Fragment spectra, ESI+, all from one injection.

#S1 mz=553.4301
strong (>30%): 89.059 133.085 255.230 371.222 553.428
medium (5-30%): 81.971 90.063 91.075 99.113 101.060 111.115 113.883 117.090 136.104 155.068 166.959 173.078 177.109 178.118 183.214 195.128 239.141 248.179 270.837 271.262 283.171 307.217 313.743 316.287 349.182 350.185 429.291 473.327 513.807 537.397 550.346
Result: Composition C29H61O9+; not identified further. This scan alone may not settle the call. Much of the strong signal is not assigned to this ion. Observed at 7.2 min.

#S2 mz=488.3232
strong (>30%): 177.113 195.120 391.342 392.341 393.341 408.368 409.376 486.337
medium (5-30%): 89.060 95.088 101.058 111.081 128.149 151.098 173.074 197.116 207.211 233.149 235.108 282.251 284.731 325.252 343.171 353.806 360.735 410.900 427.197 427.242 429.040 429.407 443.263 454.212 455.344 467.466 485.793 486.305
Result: Best ion formula, uncertain: C22H50NO8S+. This scan alone may not settle the call. Observed at 7.2 min.

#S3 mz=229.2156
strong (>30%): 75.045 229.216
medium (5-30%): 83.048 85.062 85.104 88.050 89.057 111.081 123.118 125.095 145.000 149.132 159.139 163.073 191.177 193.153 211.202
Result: Assigned ions: 123.118 C9H15+, 75.045 C3H7O2+. Ion C14H29O2+, likely [M+H]+ of C14H28O2; structure open. Observed at 7.2 min.
Structure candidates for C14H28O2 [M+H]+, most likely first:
Decyl butyrate, CCCCCCCCCCOC(=O)CCC, p=21%
Isoamyl nonanoate, CCCCCCCCC(=O)OCCC(C)C, p=4%
Myristic acid, CCCCCCCCCCCCCC(=O)O, p=3%
none of these, p=72%

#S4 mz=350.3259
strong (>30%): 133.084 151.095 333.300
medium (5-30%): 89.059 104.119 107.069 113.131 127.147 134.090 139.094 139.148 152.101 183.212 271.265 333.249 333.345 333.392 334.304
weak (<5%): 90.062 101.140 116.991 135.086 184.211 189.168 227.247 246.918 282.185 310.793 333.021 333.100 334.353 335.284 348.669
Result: Tentatively 2-[2-(2-tridecoxyethoxy)ethoxy]ethanol, CCCCCCCCCCCCCOCCOCCOCCO or a related isomer (C19H40O4, [M+NH4]+). This scan alone may not settle the call. Observed at 7.3 min.
Structure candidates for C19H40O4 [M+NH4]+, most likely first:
2-[2-(2-tridecoxyethoxy)ethoxy]ethanol, CCCCCCCCCCCCCOCCOCCOCCO, p=64%
none of these, p=36%

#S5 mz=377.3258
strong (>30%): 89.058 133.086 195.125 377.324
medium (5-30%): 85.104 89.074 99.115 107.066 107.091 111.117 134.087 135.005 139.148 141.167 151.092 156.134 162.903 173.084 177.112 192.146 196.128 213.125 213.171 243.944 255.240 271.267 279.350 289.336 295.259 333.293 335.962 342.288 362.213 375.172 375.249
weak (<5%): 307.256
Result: Fragments: 139.148 C10H19+, 111.117 C8H15+. Best ion formula, uncertain: C21H45O5+. Much of the strong signal is not assigned to this ion. Observed at 7.3 min.

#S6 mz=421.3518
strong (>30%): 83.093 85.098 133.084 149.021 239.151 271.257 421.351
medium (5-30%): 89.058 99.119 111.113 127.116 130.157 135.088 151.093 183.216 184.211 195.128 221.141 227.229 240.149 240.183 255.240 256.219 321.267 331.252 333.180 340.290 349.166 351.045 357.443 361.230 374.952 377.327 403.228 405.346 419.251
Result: Best ion formula, uncertain: C23H49O6+. This scan alone may not settle the call. Much of the strong signal is not assigned to this ion. Observed at 7.3 min.

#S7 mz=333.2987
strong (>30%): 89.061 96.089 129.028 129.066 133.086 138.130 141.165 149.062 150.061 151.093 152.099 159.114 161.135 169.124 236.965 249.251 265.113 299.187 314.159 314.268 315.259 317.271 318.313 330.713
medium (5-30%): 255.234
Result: Best ion formula, uncertain: C19H41O4+. This scan alone may not settle the call. Much of the strong signal is not assigned to this ion. Observed at 7.3 min.

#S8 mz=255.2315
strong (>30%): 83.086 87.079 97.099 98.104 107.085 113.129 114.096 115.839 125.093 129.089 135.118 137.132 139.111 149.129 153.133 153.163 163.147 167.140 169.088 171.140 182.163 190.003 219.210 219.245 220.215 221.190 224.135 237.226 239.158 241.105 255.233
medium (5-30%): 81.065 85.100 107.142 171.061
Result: Peaks explained: 219.210 C16H27+, 139.111 C9H15O+, 137.132 C10H17+, 83.086 C6H11+. Composition C16H31O2+; not identified further. Much of the strong signal is not assigned to this ion. Observed at 7.4 min.

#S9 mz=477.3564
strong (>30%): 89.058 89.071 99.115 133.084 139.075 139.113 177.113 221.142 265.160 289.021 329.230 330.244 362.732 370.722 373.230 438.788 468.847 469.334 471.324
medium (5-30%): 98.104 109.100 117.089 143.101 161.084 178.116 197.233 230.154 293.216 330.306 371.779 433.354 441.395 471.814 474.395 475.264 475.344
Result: Best ion formula, uncertain: C29H49O5+. This scan alone may not settle the call. Much of the strong signal is not assigned to this ion. Observed at 7.4 min.

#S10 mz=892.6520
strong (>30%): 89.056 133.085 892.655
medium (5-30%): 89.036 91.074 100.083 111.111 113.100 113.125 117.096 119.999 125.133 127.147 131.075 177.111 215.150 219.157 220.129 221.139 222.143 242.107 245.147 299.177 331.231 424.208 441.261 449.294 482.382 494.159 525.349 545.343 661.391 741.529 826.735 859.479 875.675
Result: By mass alone: 127.147 C9H19+, 125.133 C9H17+. Observed at 7.4 min.

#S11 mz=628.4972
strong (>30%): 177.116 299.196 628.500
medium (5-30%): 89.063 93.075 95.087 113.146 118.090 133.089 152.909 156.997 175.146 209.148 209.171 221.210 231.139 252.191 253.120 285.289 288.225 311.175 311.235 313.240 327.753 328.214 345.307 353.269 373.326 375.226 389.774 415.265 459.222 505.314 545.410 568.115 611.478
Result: Best ion formula, uncertain: C32H70NO10+. This scan alone may not settle the call. Observed at 7.4 min.

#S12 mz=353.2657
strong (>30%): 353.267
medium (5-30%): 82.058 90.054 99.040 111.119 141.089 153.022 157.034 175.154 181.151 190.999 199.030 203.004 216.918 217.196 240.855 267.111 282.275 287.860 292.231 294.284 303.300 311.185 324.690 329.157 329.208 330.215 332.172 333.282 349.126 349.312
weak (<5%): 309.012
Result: Best ion formula, uncertain: C19H38NaO4+. Another ion of the same compound would help confirm this. Much of the strong signal is not assigned to this ion. Observed at 7.5 min.

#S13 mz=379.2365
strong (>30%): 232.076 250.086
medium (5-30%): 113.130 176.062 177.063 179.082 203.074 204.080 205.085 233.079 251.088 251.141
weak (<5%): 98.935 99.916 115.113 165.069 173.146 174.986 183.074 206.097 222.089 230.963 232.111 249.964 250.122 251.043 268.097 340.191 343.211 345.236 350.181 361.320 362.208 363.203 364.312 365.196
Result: Peaks explained: 250.086 C16H12NO2+, 204.080 C15H10N+. [M+NH4]+ of C24H27NO2; best candidate, uncertain: Octocrylene, CCCCC(CC)COC(=O)C(C#N)=C(c1ccccc1)c1ccccc1. Much of the strong signal is not assigned to this ion. Observed at 7.5 min.

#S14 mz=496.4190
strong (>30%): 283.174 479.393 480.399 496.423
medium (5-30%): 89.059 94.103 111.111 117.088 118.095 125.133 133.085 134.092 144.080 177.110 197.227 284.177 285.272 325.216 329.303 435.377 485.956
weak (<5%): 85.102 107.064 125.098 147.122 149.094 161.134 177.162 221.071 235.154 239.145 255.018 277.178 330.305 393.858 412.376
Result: Fragments: 479.393 C26H55O7+, 283.174 C12H27O7+. Best ion formula, uncertain: C26H58NO7+. Observed at 7.5 min.
Structure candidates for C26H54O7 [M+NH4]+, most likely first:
3,6,9,12,15,18-Hexaoxadotriacontan-1-ol, CCCCCCCCCCCCCCOCCOCCOCCOCCOCCOCCO, p=44%
none of these, p=56%

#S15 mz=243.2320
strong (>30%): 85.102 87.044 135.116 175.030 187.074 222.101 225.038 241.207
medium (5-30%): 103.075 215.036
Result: By mass alone: 87.044 C4H7O2+, 85.102 C6H13+. Observed at 7.6 min.

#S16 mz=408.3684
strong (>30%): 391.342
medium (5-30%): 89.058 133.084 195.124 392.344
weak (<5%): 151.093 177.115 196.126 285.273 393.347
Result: Ion C22H50NO5+, likely [M+NH4]+ of C22H46O5; structure open. This scan alone may not settle the call. Observed at 7.6 min.
Structure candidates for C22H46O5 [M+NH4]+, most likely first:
2-[2-[2-(2-tetradecoxyethoxy)ethoxy]ethoxy]ethanol, CCCCCCCCCCCCCCOCCOCCOCCOCCO, p=24%
none of these, p=76%

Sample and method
Organism or sample type: Homo sapiens
MS platform: maXis
Study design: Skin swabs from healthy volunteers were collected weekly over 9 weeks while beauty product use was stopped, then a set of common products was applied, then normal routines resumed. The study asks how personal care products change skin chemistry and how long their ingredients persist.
Method: C18 positive ESI, maXis Q-TOF
Time: week 9
Treatment: personal products resumed
Clinical group: healthy
Material: skin swab, Arm
Project: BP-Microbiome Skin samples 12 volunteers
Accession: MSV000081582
